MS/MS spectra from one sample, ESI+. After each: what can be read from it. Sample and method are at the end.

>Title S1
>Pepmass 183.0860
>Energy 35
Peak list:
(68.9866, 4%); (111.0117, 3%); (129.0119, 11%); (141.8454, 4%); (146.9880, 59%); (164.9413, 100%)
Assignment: Best ion formula, uncertain: C6H15O6+. This scan alone may not settle the call. Some main peaks are unassigned, so the spectrum may be mixed. Retention time: 4102 s.

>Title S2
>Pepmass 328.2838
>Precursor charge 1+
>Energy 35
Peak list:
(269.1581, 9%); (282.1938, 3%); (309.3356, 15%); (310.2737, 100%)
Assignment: Best ion formula, uncertain: C19H38NO3+. The spectrum may be mixed. Retention time: 4138 s.

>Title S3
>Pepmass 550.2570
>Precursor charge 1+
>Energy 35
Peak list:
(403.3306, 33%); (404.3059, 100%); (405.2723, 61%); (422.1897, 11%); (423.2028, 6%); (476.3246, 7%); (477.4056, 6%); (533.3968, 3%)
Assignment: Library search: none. Tentative formulas, best first: C23H46NNaO8PS+ (74% of fragment height). Retention time: 4200 s.

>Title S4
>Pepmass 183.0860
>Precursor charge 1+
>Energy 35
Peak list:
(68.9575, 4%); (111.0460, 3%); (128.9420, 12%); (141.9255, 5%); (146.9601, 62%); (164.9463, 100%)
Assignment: Best ion formula, uncertain: C6H15O6+. This scan alone may not settle the call. Some main peaks are unassigned, so the spectrum may be mixed. Retention time: 4100 s.

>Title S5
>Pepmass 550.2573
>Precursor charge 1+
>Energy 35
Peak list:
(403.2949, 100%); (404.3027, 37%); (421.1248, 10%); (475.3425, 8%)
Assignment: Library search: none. Tentative formulas, best first: C27H40N3O7S+ (65% of fragment height). Retention time: 4196 s.

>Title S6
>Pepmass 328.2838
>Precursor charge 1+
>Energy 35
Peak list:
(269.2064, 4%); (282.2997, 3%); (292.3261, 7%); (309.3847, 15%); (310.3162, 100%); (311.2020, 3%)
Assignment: Best ion formula, uncertain: C19H38NO3+. This scan alone may not settle the call. Some main peaks are unassigned, so the spectrum may be mixed. The spectrum may be mixed. Retention time: 4137 s.

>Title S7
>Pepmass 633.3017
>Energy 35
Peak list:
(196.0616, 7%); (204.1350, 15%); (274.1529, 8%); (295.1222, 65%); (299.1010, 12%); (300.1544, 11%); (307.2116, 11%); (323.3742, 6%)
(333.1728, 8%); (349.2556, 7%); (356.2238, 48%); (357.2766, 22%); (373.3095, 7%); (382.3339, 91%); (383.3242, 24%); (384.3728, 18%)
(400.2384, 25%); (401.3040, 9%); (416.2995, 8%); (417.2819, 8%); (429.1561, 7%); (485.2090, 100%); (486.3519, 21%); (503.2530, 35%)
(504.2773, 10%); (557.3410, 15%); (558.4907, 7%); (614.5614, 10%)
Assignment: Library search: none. Tentative formulas, best first: C27H50N2NaO11S+ (92% of fragment height). Retention time: 4047 s.

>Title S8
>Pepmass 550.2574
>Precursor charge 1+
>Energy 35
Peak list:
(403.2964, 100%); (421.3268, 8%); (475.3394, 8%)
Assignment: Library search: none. Tentative formulas, best first: C27H40N3O7S+ (57% of fragment height). Retention time: 4192 s.

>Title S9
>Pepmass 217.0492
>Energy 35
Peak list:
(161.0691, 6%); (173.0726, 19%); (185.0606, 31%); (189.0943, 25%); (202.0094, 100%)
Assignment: Ion formula C12H9O4+; adduct and structure open. This scan alone may not settle the call. Some main peaks are unassigned, so the spectrum may be mixed. The spectrum may be mixed. Retention time: 4055 s.

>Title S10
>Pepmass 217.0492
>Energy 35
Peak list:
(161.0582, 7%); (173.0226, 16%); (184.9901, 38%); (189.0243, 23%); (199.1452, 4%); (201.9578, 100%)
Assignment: Ion formula C12H9O4+; adduct and structure open. This scan alone may not settle the call. Some main peaks are unassigned, so the spectrum may be mixed. The spectrum may be mixed. Retention time: 4057 s.

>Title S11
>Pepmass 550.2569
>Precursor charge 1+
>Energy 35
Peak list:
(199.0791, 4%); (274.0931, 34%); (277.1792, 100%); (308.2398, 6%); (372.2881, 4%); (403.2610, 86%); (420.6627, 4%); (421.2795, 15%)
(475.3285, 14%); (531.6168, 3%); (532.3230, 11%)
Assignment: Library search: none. Tentative formulas, best first: C23H46NNaO8PS+ (69% of fragment height). Retention time: 4126 s.

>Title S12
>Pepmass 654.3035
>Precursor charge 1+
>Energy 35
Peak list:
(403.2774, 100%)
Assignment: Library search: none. Tentative formulas, best first: C32H49NO11P+ (83% of fragment height). Retention time: 4185 s.

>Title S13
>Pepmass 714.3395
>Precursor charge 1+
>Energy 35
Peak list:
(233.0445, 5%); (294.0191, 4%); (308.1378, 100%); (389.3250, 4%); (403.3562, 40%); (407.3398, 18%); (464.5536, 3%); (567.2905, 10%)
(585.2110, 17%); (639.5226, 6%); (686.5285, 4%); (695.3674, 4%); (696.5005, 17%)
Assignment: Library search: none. Tentative formulas, best first: C38H53NO10P+ (60% of fragment height). Retention time: 4109 s.

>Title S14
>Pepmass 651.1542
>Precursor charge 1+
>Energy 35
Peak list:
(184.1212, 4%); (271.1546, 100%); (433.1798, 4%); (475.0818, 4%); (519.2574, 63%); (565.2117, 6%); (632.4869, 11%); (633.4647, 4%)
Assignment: Ion formula C29H31O17+; adduct and structure open. This scan alone may not settle the call. Retention time: 4086 s.

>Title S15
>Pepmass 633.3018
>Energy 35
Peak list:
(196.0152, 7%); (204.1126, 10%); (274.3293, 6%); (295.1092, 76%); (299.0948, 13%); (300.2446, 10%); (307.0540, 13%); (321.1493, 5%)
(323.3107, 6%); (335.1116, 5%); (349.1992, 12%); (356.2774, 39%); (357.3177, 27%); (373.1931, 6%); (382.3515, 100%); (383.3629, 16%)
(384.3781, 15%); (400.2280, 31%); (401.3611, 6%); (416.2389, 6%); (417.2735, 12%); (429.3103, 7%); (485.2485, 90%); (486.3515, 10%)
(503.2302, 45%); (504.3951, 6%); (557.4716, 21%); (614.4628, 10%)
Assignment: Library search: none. Tentative formulas, best first: C27H50N2NaO11S+ (85% of fragment height). Retention time: 4045 s.

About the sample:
Listed for the study as a whole: Petroselinum crispum, blank sample
MS platform: LTQ-FT (Thermo Fisher Scientific)
Sample: cultivar: Paramount; treatment: cultivation shelf grown; organism: Petroselinum crispum; tissue: root
Title: LC-MS analysis of parsley
